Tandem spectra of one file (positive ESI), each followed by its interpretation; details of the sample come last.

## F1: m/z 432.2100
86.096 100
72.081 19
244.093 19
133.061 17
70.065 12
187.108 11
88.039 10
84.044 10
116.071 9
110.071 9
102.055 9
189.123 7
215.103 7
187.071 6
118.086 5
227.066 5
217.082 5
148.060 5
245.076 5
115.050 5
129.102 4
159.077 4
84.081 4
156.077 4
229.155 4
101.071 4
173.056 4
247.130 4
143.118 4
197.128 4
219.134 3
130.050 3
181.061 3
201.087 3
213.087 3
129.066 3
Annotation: Tentative composition C17H30N5O8+. It comes off at 37 s.
Peak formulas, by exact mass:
- 245.076 C9H13N2O6+ (loss of C8H17N3O2)
- 244.093 C9H14N3O5+ (loss of C8H16N2O3)
- 229.155 C11H21N2O3+
- 227.066 C9H11N2O5+
- 217.082 C8H13N2O5+
- 215.103 C9H15N2O4+
- 189.123 C8H17N2O3+
- 187.108 C8H15N2O3+
- 187.071 C7H11N2O4+
- 173.056 C6H9N2O4+
- 159.077 C6H11N2O3+
- 156.077 C6H10N3O2+
- 148.060 C5H10NO4+
- 133.061 C4H9N2O3+
- 129.102 C6H13N2O+
- 118.086 C5H12NO2+
- 116.071 C5H10NO2+
- 115.050 C4H7N2O2+
- 110.071 C5H8N3+
- 102.055 C4H8NO2+
- 101.071 C4H9N2O+
- 88.039 C3H6NO2+
- 86.096 C5H12N+
- 84.081 C5H10N+
- 84.044 C4H6NO+
- 72.081 C4H10N+
- 70.065 C4H8N+

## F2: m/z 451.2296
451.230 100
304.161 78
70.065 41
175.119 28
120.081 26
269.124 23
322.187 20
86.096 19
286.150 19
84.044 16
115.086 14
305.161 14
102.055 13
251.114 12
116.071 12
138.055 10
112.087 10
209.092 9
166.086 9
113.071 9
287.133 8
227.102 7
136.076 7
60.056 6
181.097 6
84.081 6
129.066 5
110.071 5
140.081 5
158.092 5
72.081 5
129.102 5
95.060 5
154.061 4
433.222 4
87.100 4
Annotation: [M+H]+ of C20H30N6O6; a weak lead is Glu-Arg-Phe, NC(N)=NCCCC(NC(=O)C(N)CCC(=O)O)C(=O)NC(Cc1ccccc1)C(=O)O or something close to it. It comes off at 37 s.
Peak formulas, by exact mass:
- 451.230 precursor
- 322.187 C15H24N5O3+ (loss of C5H7NO3)
- 305.161 C15H21N4O3+ (loss of C5H10N2O3)
- 304.161 C11H22N5O5+ (loss of C9H9NO)
- 286.150 C11H20N5O4+ (loss of C9H11NO2)
- 269.124 C11H17N4O4+ (loss of C9H14N2O2)
- 251.114 C11H15N4O3+
- 227.102 C10H15N2O4+
- 209.092 C10H13N2O3+
- 181.097 C9H13N2O2+
- 175.119 C6H15N4O2+
- 166.086 C9H12NO2+
- 158.092 C6H12N3O2+
- 154.061 C6H8N3O2+
- 140.081 C6H10N3O+
- 138.055 C7H8NO2+
- 136.076 C8H10NO+
- 129.102 C6H13N2O+
- 129.066 C5H9N2O2+
- 120.081 C8H10N+
- 116.071 C5H10NO2+
- 115.086 C5H11N2O+
- 113.071 C5H9N2O+
- 112.087 C5H10N3+
- 110.071 C5H8N3+
- 102.055 C4H8NO2+
- 95.060 C5H7N2+
- 86.096 C5H12N+
- 84.081 C5H10N+
- 84.044 C4H6NO+
- 72.081 C4H10N+
- 70.065 C4H8N+
Chance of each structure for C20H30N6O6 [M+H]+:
- Glu-Arg-Phe, NC(N)=NCCCC(NC(=O)C(N)CCC(=O)O)C(=O)NC(Cc1ccccc1)C(=O)O: 0.60
- something else: 0.40

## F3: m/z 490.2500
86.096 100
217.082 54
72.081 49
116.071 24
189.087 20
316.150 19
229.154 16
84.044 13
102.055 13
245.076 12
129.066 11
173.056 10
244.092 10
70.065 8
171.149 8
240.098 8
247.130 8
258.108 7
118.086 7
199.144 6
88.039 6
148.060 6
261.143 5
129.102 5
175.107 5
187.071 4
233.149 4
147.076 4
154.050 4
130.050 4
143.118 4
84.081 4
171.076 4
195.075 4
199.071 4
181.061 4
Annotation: Tentative composition C20H36N5O9+. It comes off at 39 s.
Peak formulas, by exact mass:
- 316.150 C13H22N3O6+ (loss of C7H14N2O3)
- 258.108 C10H16N3O5+
- 247.130 C10H19N2O5+
- 245.076 C9H13N2O6+
- 244.092 C9H14N3O5+
- 240.098 C10H14N3O4+
- 233.149 C10H21N2O4+
- 229.154 C11H21N2O3+
- 217.082 C8H13N2O5+
- 199.144 C10H19N2O2+
- 189.087 C7H13N2O4+
- 187.071 C7H11N2O4+
- 175.107 C7H15N2O3+
- 173.056 C6H9N2O4+
- 171.149 C9H19N2O+
- 171.076 C7H11N2O3+
- 154.050 C7H8NO3+
- 148.060 C5H10NO4+
- 147.076 C5H11N2O3+
- 143.118 C7H15N2O+
- 130.050 C5H8NO3+
- 129.102 C6H13N2O+
- 129.066 C5H9N2O2+
- 118.086 C5H12NO2+
- 116.071 C5H10NO2+
- 102.055 C4H8NO2+
- 88.039 C3H6NO2+
- 86.096 C5H12N+
- 84.081 C5H10N+
- 84.044 C4H6NO+
- 72.081 C4H10N+
- 70.065 C4H8N+

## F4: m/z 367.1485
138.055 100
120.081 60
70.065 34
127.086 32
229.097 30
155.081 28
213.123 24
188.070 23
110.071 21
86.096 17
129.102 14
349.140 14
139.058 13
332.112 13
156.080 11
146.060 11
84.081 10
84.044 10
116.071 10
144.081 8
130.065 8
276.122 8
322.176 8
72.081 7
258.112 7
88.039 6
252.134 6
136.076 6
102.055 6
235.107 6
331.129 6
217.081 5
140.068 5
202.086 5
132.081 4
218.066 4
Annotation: [M+H]+ of C17H22N2O7; a weak lead is 1-beta-D-Glucopyranosyl-L-tryptophan, NC(Cc1cn(C2OC(CO)C(O)C(O)C2O)c2ccccc12)C(=O)O or something close to it. It comes off at 40 s.
Peak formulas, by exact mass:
- 349.140 C17H21N2O6+ (loss of H2O)
- 332.112 C17H18NO6+ (loss of H2O + NH3)
- 331.129 C17H19N2O5+ (loss of 2 H2O)
- 276.122 C15H18NO4+ (loss of C2H5NO3)
- 258.112 C15H16NO3+ (loss of C2H7NO4)
- 235.107 C12H15N2O3+ (loss of C5H8O4)
- 229.097 C13H13N2O2+ (loss of C4H10O5)
- 218.066 C8H12NO6+ (loss of C9H11NO)
- 217.081 C8H13N2O5+ (loss of C9H10O2)
- 213.123 C10H17N2O3+ (loss of C7H6O4)
- 202.086 C12H12NO2+ (loss of C5H11NO5)
- 188.070 C11H10NO2+ (loss of C6H13NO5)
- 156.080 C11H10N+
- 155.081 C7H11N2O2+
- 146.060 C9H8NO+
- 144.081 C10H10N+
- 138.055 C7H8NO2+
- 136.076 C8H10NO+
- 132.081 C9H10N+
- 130.065 C9H8N+
- 129.102 C6H13N2O+
- 127.086 C6H11N2O+
- 120.081 C8H10N+
- 116.071 C5H10NO2+
- 102.055 C4H8NO2+
- 88.039 C3H6NO2+
- 86.096 C5H12N+
- 84.081 C5H10N+
- 84.044 C4H6NO+
- 72.081 C4H10N+
- 70.065 C4H8N+
Chance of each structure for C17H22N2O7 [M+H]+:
- 1-beta-D-Glucopyranosyl-L-tryptophan, NC(Cc1cn(C2OC(CO)C(O)C(O)C2O)c2ccccc12)C(=O)O: 0.31
- Tryptophan 2-C-mannoside, NC(Cc1c(C2OC(CO)C(O)C(O)C2O)[nH]c2ccccc12)C(=O)O: 0.05
- something else: 0.64

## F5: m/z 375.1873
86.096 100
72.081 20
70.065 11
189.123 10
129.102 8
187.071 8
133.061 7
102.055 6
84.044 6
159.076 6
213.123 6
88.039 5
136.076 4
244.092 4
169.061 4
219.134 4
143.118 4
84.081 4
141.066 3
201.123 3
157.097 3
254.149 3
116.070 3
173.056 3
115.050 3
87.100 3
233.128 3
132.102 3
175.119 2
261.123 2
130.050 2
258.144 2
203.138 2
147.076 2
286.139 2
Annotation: [M+H]+ of C15H26N4O7; a weak lead is Asn-Glu-Ile, CCC(C)C(NC(=O)C(CCC(=O)O)NC(=O)C(N)CC(N)=O)C(=O)O or something close to it. It comes off at 40 s.
Peak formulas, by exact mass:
- 213.123 C10H17N2O3+ (loss of C5H10N2O4)
- 189.123 C8H17N2O3+ (loss of C7H10N2O4)
- 187.071 C7H11N2O4+ (loss of C8H16N2O3)
- 159.076 C6H11N2O3+
- 136.076 C8H10NO+
- 133.061 C4H9N2O3+
- 129.102 C6H13N2O+
- 102.055 C4H8NO2+
- 88.039 C3H6NO2+
- 86.096 C5H12N+
- 84.044 C4H6NO+
- 72.081 C4H10N+
- 70.065 C4H8N+

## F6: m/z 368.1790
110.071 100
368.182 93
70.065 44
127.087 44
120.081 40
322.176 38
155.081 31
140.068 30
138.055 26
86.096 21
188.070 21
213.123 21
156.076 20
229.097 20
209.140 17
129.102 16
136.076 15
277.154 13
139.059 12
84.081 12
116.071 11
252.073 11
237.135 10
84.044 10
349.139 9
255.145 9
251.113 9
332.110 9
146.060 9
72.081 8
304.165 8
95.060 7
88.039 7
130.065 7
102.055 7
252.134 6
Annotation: Small ions: 156.076 C6H10N3O2+, 155.081 C7H11N2O2+, 138.055 C7H8NO2+, 130.065 C9H8N+, 129.102 C6H13N2O+, 120.081 C8H10N+, 116.071 C5H10NO2+, 110.071 C5H8N3+, 102.055 C4H8NO2+, 95.060 C5H7N2+, 88.039 C3H6NO2+, 86.096 C5H12N+, 84.081 C5H10N+, 84.044 C4H6NO+, 72.081 C4H10N+, 70.065 C4H8N+. Ranked ion formulas (unconfirmed): C17H26N3O6+, score 0.12. It comes off at 42 s.

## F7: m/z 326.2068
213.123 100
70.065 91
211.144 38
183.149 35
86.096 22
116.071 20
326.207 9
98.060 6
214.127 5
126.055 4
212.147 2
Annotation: [M+H]+ of C16H27N3O4; a weak lead is Ile-Pro-Pro, CCC(C)C(N)C(=O)N1CCCC1C(=O)N1CCCC1C(=O)O or something close to it. Class: Polypeptides. It comes off at 42 s.
Peak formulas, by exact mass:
- 326.207 precursor
- 213.123 C10H17N2O3+ (loss of C6H11NO)
- 211.144 C11H19N2O2+ (loss of C5H9NO2)
- 183.149 C10H19N2O+ (loss of C6H9NO3)
- 126.055 C6H8NO2+
- 116.071 C5H10NO2+
- 98.060 C5H8NO+
- 86.096 C5H12N+
- 70.065 C4H8N+
Chance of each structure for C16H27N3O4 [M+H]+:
- Ile-Pro-Pro, CCC(C)C(N)C(=O)N1CCCC1C(=O)N1CCCC1C(=O)O: 0.57
- Leu-Pro-Pro, CC(C)CC(N)C(=O)N1CCCC1C(=O)N1CCCC1C(=O)O: 0.13
- something else: 0.30

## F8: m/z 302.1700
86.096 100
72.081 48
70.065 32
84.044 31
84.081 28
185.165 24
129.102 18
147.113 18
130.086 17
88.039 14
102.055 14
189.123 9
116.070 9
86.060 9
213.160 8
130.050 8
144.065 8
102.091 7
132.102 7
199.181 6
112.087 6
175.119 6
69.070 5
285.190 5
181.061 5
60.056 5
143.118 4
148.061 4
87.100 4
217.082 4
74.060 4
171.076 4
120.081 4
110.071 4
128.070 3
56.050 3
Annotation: Ion C13H24N3O5+, likely [M+H]+ of C13H23N3O5; structure open. It comes off at 42 s.
Peak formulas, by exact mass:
- 213.160 C11H21N2O2+ (loss of C2H3NO3)
- 199.181 C11H23N2O+ (loss of C2HNO4)
- 189.123 C8H17N2O3+ (loss of C5H7NO2)
- 185.165 C10H21N2O+ (loss of C3H3NO4)
- 148.061 C5H10NO4+ (loss of C8H14N2O)
- 147.113 C6H15N2O2+ (loss of C7H9NO3)
- 144.065 C6H10NO3+ (loss of C7H14N2O2)
- 143.118 C7H15N2O+ (loss of C6H9NO4)
- 132.102 C6H14NO2+ (loss of C7H10N2O3)
- 130.086 C6H12NO2+ (loss of C7H12N2O3)
- 130.050 C5H8NO3+ (loss of C8H16N2O2)
- 129.102 C6H13N2O+ (loss of C7H11NO4)
- 116.070 C5H10NO2+ (loss of C8H14N2O3)
- 112.087 C5H10N3+ (loss of C8H14O5)
- 102.091 C5H12NO+
- 102.055 C4H8NO2+
- 88.039 C3H6NO2+
- 86.096 C5H12N+
- 86.060 C4H8NO+
- 84.081 C5H10N+
- 84.044 C4H6NO+
- 72.081 C4H10N+
- 70.065 C4H8N+
- 69.070 C5H9+

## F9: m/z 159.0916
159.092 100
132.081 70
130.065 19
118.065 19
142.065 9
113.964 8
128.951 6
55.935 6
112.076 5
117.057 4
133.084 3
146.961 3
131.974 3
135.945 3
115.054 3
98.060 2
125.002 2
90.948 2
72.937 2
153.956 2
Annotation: The ion is C10H11N2+. This scan alone may not settle the call. It comes off at 43 s.
Peak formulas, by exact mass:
- 159.092 precursor
- 142.065 C10H8N+ (loss of NH3)
- 132.081 C9H10N+ (loss of HCN)
- 130.065 C9H8N+ (loss of CH3N)
- 118.065 C8H8N+ (loss of C2H3N)

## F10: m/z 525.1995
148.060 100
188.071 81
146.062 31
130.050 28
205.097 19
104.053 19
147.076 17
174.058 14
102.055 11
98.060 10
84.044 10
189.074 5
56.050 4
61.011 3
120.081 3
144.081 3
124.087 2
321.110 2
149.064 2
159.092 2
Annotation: Small ions: 147.076 C5H11N2O3+, 130.050 C5H8NO3+, 102.055 C4H8NO2+, 84.044 C4H6NO+. It comes off at 44 s.

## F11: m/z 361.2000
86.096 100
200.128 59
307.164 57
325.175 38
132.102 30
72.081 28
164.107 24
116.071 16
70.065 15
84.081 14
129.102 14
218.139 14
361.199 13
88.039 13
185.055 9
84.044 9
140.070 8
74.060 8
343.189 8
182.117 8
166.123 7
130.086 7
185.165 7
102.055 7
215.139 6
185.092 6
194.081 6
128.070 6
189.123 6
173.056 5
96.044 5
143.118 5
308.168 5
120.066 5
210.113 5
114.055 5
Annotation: Small ions: 166.123 C10H16NO+, 130.086 C6H12NO2+, 116.071 C5H10NO2+, 102.055 C4H8NO2+, 88.039 C3H6NO2+, 86.096 C5H12N+, 84.081 C5H10N+, 84.044 C4H6NO+, 74.060 C3H8NO+, 72.081 C4H10N+, 70.065 C4H8N+. It comes off at 46 s.

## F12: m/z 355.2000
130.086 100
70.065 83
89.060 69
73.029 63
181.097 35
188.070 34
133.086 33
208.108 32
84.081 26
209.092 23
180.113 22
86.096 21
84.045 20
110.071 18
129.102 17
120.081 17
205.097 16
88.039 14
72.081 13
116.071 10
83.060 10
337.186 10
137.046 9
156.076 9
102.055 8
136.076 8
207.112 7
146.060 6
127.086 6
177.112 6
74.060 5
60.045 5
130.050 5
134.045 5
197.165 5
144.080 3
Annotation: Small ions: 129.102 C6H13N2O+, 120.081 C8H10N+, 116.071 C5H10NO2+, 102.055 C4H8NO2+, 89.060 C4H9O2+, 88.039 C3H6NO2+, 86.096 C5H12N+, 84.081 C5H10N+, 84.045 C4H6NO+, 83.060 C4H7N2+, 74.060 C3H8NO+, 73.029 C3H5O2+, 72.081 C4H10N+, 70.065 C4H8N+. It comes off at 47 s.

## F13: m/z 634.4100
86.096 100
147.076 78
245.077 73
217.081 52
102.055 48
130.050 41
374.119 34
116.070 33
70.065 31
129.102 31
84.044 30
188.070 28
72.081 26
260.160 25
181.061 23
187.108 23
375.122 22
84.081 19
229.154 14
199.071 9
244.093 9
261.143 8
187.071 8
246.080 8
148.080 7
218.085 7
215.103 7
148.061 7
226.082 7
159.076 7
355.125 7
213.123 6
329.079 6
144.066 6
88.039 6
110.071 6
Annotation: Small ions: 159.076 C6H11N2O3+, 147.076 C5H11N2O3+, 144.066 C6H10NO3+, 130.050 C5H8NO3+, 129.102 C6H13N2O+, 116.070 C5H10NO2+, 102.055 C4H8NO2+, 88.039 C3H6NO2+, 86.096 C5H12N+, 84.081 C5H10N+, 84.044 C4H6NO+, 72.081 C4H10N+, 70.065 C4H8N+. It comes off at 48 s.

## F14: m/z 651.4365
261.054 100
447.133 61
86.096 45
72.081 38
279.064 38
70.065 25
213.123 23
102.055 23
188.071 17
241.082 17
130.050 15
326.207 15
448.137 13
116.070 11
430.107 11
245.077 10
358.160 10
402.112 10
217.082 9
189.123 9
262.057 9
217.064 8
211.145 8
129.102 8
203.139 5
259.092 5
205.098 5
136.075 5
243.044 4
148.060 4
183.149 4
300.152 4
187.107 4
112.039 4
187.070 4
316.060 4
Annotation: Small ions: 130.050 C5H8NO3+, 129.102 C6H13N2O+, 116.070 C5H10NO2+, 102.055 C4H8NO2+, 86.096 C5H12N+, 72.081 C4H10N+, 70.065 C4H8N+. It comes off at 49 s.

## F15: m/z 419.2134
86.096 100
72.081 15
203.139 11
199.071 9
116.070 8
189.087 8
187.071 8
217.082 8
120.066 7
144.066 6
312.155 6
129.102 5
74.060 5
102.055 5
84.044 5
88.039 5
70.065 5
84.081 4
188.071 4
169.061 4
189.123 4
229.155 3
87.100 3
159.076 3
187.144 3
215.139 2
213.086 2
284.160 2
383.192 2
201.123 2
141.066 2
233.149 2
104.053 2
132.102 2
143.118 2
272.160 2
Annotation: Tentative composition C17H31N4O8+. It comes off at 50 s.
Peak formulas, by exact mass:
- 312.155 C14H22N3O5+ (loss of C3H9NO3)
- 217.082 C8H13N2O5+
- 203.139 C9H19N2O3+
- 199.071 C8H11N2O4+
- 189.087 C7H13N2O4+
- 187.071 C7H11N2O4+
- 144.066 C6H10NO3+
- 129.102 C6H13N2O+
- 120.066 C4H10NO3+
- 116.070 C5H10NO2+
- 102.055 C4H8NO2+
- 88.039 C3H6NO2+
- 86.096 C5H12N+
- 84.081 C5H10N+
- 84.044 C4H6NO+
- 74.060 C3H8NO+
- 72.081 C4H10N+
- 70.065 C4H8N+

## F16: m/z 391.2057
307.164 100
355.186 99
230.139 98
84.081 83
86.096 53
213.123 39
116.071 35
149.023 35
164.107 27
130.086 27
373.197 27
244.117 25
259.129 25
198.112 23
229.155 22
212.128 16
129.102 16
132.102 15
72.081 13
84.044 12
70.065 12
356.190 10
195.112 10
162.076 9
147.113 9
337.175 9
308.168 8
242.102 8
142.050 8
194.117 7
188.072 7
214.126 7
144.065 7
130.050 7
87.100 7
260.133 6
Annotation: Ion C17H31N2O8+, likely [M+H]+ of C17H30N2O8; structure open. This scan alone may not settle the call. It comes off at 50 s.
Peak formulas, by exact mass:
- 373.197 C17H29N2O7+ (loss of H2O)
- 355.186 C17H27N2O6+ (loss of 2 H2O)
- 337.175 C17H25N2O5+ (loss of 3 H2O)
- 307.164 C16H23N2O4+ (loss of CH8O4)
- 259.129 C11H19N2O5+ (loss of C6H12O3)
- 244.117 C11H18NO5+ (loss of C6H13NO3)
- 242.102 C11H16NO5+ (loss of C6H15NO3)
- 230.139 C11H20NO4+ (loss of C6H11NO4)
- 229.155 C11H21N2O3+ (loss of C6H10O5)
- 213.123 C10H17N2O3+ (loss of C7H14O5)
- 212.128 C11H18NO3+ (loss of C6H13NO5)
- 198.112 C10H16NO3+ (loss of C7H15NO5)
- 195.112 C10H15N2O2+ (loss of C7H16O6)
- 194.117 C11H16NO2+ (loss of C6H15NO6)
- 188.072 C11H10NO2+
- 164.107 C10H14NO+
- 162.076 C6H12NO4+
- 149.023 C8H5O3+
- 147.113 C6H15N2O2+
- 144.065 C6H10NO3+
- 142.050 C6H8NO3+
- 132.102 C6H14NO2+
- 130.086 C6H12NO2+
- 130.050 C5H8NO3+
- 129.102 C6H13N2O+
- 116.071 C5H10NO2+
- 86.096 C5H12N+
- 84.081 C5H10N+
- 84.044 C4H6NO+
- 72.081 C4H10N+
- 70.065 C4H8N+
Chance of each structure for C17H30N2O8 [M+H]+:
- CC(C)CC(NCC(=O)C(O)C(O)C(O)CO)C(=O)N1CCCC1C(=O)O (in silico): 0.11
- something else: 0.89

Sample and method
Source given for the study: environmental samples
Acquired on: Q Exactive
Preparation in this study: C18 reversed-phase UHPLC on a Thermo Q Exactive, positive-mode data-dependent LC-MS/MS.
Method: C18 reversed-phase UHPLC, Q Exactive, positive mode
Project: EMP 500 Metabolomics
Tags: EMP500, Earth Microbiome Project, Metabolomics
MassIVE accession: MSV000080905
